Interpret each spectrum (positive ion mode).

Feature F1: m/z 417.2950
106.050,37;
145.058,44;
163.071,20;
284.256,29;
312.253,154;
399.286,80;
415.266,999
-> Ion C21H41N2O6+, likely [M+H]+ of C21H40N2O6; structure open. Some main peaks are unassigned, so the spectrum may be mixed. RT 5.6 min.

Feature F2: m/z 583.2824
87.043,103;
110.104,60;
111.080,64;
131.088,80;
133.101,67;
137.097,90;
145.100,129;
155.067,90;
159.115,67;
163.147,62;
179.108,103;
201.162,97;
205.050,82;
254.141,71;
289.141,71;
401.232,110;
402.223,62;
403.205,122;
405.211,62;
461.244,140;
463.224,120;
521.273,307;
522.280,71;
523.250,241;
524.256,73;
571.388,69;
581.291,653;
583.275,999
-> Low-mass fragments fit 145.100 C11H13+, 133.101 C10H13+, 87.043 C4H7O2+. RT 5.5 min.

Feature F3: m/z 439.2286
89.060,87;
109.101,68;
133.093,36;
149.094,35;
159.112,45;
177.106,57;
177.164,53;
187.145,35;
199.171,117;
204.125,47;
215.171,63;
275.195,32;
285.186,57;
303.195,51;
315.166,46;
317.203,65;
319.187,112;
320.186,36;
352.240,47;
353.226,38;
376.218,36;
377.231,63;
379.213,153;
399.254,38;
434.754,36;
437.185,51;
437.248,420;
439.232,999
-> Best ion formula, uncertain: C21H36NaO8+. A better scan would help confirm this. RT 5.7 min.

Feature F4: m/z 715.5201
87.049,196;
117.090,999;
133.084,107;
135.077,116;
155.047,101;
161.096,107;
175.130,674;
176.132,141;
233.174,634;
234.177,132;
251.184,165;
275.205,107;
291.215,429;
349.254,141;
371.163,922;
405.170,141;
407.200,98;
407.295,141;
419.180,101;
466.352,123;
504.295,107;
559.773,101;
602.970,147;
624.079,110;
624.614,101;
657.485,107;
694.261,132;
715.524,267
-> The ion is C36H75O13+. RT 5.5 min.

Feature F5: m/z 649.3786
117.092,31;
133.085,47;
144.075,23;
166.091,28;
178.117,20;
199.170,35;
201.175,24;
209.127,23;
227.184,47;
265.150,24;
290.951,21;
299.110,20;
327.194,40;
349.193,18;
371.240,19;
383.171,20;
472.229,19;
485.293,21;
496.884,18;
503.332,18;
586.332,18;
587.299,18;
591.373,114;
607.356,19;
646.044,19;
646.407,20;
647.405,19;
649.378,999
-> Best ion formula, uncertain: C30H58NaO13+. A better scan would help confirm this. Estimated probability 0.77. RT 5.6 min.
Fragment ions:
m/z 649.378 precursor
m/z 485.293 C22H45O11+
m/z 299.110 C12H20NaO7+
m/z 199.170 C12H23O2+
m/z 133.085 C6H13O3+
m/z 117.092 C6H13O2+

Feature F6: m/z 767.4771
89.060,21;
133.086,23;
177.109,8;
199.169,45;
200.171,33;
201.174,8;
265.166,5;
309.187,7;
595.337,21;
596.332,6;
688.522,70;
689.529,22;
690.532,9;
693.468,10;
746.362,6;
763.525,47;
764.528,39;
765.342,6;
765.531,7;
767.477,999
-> Best ion formula, uncertain: C36H72NaO15+. RT 5.6 min.

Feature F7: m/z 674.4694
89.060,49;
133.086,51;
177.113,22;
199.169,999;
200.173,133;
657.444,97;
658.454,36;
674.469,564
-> Likely CCCCCCCCCC(=O)OCCOCCOCCOCCOCCOCCOCCOCCOCCOCCOCCO (C32H64O13, [M+NH4]+). Class: Fatty Acyls. Estimated probability 0.76. RT 5.6 min.
Chance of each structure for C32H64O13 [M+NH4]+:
0.76 CCCCCCCCCC(=O)OCCOCCOCCOCCOCCOCCOCCOCCOCCOCCOCCO
0.24 not listed
Fragment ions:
m/z 674.469 precursor
m/z 657.444 C32H65O13+ (NH3 lost)
m/z 199.169 C12H23O2+
m/z 133.086 C6H13O3+
m/z 89.060 C4H9O2+

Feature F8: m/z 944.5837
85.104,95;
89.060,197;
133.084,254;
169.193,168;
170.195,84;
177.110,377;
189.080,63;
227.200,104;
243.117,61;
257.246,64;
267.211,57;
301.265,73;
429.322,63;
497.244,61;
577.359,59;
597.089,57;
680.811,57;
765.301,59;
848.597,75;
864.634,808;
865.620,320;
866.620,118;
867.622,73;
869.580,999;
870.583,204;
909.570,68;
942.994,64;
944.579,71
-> Low-mass fragments fit 89.060 C4H9O2+. Possible markers: 89.060 (polyethylene glycol unit). RT 5.7 min.

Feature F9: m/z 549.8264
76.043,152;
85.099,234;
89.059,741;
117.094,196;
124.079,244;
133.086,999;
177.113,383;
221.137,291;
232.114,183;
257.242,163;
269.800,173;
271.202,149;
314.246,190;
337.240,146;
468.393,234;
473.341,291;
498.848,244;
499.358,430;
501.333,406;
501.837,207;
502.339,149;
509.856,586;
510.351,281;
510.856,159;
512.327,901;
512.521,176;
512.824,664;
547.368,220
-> Low-mass fragments fit 133.086 C6H13O3+, 89.059 C4H9O2+. Possible markers: 133.086 (polyethylene glycol unit), 89.059 (polyethylene glycol unit). RT 5.7 min.

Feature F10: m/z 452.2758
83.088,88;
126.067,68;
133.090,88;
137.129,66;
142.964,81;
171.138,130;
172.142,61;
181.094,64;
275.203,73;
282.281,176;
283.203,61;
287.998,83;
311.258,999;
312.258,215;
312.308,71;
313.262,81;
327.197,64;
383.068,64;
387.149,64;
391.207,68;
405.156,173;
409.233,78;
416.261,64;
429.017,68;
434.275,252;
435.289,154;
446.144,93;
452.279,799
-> Best ion formula, uncertain: C21H43NO7P+. Class: Glycerophospholipids. Estimated probability 0.64. RT 5.4 min.
Fragment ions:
m/z 452.279 precursor
m/z 409.233 C19H38O7P+ (C2H5N lost)
m/z 311.258 C19H35O3+
m/z 171.138 C10H19O2+

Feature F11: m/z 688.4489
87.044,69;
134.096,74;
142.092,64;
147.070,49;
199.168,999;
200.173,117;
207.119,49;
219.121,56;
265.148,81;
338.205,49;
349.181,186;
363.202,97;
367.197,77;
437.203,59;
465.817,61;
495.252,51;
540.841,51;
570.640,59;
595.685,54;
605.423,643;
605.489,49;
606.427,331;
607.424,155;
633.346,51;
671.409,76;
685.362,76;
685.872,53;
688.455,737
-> Low-mass fragments fit 134.096 C9H12N+, 87.044 C4H7O2+. RT 5.6 min.

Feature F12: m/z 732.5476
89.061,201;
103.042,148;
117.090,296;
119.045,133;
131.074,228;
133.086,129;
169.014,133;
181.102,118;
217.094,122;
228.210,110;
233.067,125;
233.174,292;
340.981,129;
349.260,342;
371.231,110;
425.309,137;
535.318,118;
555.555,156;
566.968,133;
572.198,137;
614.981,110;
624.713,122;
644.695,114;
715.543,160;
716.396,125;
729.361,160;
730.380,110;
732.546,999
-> Best ion formula, uncertain: C36H78NO13+. A better scan would help confirm this. RT 5.5 min.

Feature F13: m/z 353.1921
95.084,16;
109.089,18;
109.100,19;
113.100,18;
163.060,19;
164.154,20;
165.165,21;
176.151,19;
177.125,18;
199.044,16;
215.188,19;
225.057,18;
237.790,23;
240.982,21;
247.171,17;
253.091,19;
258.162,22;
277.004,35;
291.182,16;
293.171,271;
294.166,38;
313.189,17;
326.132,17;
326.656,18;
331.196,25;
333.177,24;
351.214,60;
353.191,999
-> The ion is C17H30NaO6+. A better scan would help confirm this. Estimated probability 0.93. RT 5.5 min.
Fragment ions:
m/z 353.191 precursor
m/z 293.171 C15H26NaO4+ (C2H4O2 lost)
m/z 177.125 C10H18NaO+
m/z 163.060 C6H11O5+
m/z 109.100 C8H13+
m/z 95.084 C7H11+

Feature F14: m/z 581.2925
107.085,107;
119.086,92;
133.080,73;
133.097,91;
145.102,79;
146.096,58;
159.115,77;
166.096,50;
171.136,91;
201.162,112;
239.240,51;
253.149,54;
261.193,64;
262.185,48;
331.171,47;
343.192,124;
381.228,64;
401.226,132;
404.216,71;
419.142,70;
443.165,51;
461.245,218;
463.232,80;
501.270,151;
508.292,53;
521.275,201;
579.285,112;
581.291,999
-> Best ion formula, uncertain: C28H46NaO11+. A better scan would help confirm this. RT 5.5 min.

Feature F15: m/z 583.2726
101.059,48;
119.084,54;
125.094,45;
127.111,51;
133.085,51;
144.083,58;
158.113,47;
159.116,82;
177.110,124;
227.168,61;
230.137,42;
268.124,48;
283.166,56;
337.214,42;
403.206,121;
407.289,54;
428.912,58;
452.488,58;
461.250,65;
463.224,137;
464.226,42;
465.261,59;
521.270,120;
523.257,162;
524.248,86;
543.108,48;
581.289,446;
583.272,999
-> Best ion formula, uncertain: C27H44NaO12+. A better scan would help confirm this. RT 5.4 min.

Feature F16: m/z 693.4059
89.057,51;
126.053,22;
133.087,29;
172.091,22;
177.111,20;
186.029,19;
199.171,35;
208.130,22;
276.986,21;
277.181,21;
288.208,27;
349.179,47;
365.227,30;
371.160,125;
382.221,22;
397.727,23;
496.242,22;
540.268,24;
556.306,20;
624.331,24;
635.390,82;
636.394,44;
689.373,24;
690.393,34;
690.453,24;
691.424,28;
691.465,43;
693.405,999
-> Best ion formula, uncertain: C32H62NaO14+. Another ion of the same compound would help confirm this. RT 5.6 min.

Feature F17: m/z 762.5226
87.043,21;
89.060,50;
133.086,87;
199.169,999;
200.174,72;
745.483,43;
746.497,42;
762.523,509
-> Likely CCCCCCCCCC(=O)OCCOCCOCCOCCOCCOCCOCCOCCOCCOCCOCCOCCOCCO (C36H72O15, [M+NH4]+). Class: Fatty Acyls. Estimated probability 0.73. RT 5.6 min.
Chance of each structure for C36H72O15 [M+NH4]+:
0.73 CCCCCCCCCC(=O)OCCOCCOCCOCCOCCOCCOCCOCCOCCOCCOCCOCCOCCO
0.27 not listed
Fragment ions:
m/z 762.523 precursor
m/z 199.169 C12H23O2+
m/z 133.086 C6H13O3+
m/z 89.060 C4H9O2+

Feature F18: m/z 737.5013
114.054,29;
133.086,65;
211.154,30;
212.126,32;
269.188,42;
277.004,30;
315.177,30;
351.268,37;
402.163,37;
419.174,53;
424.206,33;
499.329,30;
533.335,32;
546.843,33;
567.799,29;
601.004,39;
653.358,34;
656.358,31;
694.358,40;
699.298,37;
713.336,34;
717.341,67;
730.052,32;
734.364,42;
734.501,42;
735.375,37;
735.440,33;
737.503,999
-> Best ion formula, uncertain: C36H74NaO13+. Another ion of the same compound would help confirm this. RT 5.5 min.

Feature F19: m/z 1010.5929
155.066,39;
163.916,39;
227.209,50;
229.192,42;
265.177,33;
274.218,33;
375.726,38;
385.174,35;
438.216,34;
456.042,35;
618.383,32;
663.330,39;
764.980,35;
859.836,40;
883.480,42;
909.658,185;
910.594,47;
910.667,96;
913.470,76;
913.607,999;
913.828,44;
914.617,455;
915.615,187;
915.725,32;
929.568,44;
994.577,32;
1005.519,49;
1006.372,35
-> Best ion formula, uncertain: C46H94NO18P2+. Another ion of the same compound would help confirm this. RT 5.7 min.

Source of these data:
Source: Homo sapiens
Instrument: maXis
Study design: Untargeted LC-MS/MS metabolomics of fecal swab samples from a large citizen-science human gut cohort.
Clinical group: unhealthy (not otherwise specified)
Material: feces
Extract: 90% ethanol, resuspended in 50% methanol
Dataset: AmericanGut3K dataset
Keywords: Fecal
